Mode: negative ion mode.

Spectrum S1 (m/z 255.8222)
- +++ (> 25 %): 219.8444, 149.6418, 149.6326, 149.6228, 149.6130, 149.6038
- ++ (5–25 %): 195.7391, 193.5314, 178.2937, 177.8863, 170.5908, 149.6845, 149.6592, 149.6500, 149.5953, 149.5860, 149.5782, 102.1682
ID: Reads as inorganic or metal-containing ion. This scan alone may not settle the call. (p = 0.78). Retention time: 6.8 min. Collision energy 35.

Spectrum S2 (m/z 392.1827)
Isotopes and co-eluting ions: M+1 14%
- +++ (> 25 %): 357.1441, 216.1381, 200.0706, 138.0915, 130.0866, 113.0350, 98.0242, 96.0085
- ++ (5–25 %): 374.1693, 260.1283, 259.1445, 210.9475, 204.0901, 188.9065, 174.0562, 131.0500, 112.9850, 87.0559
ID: Tentatively Asp-Phe-Ile, CCC(C)C(NC(=O)C(Cc1ccccc1)NC(=O)C(N)CC(=O)O)C(=O)O or a related isomer (C19H27N3O6, [M-H]-). Class: Polypeptides. (p = 0.52). Retention time: 6.8 min. Collision energy 35.
Annotated peaks: 374.1693 C19H24N3O5-; 357.1441 C19H21N2O5-; 260.1283 C15H18NO3-; 259.1445 C15H19N2O2-; 216.1381 C14H18NO-; 204.0901 C11H12N2O2-•; 200.0706 C12H10NO2-; 138.0915 C8H12NO-; 131.0500 C9H7O-; 130.0866 C6H12NO2-; 113.0350 C4H5N2O2-; 98.0242 C4H4NO2-; 96.0085 C4H2NO2-; 87.0559 C3H7N2O-
Chance of each structure for C19H27N3O6 [M-H]-: 30% Asp-Phe-Leu, CC(C)CC(NC(=O)C(Cc1ccccc1)NC(=O)C(N)CC(=O)O)C(=O)O; 18% Asp-Phe-Ile, CCC(C)C(NC(=O)C(Cc1ccccc1)NC(=O)C(N)CC(=O)O)C(=O)O; 52% not listed

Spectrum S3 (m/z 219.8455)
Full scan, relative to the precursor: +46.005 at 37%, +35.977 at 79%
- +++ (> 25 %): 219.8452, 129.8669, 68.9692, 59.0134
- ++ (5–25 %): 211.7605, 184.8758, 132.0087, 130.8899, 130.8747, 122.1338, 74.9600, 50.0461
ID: Reads as inorganic or metal-containing ion. (p = 0.65). Retention time: 6.8 min. Collision energy 35.

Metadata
Organism or sample type: Homo sapiens
Acquired on: Thermo Orbitrap Fusion Lumos Tribrid
Sample metadata: clinical group: leukemia, short-term responder to CD19 CAR T therapy; method: reversed-phase negative; treatment: CD19 CAR T cell therapy; material: bone marrow serum; time: day 28 after CAR T infusion; sample source: Bone marrow serum
Data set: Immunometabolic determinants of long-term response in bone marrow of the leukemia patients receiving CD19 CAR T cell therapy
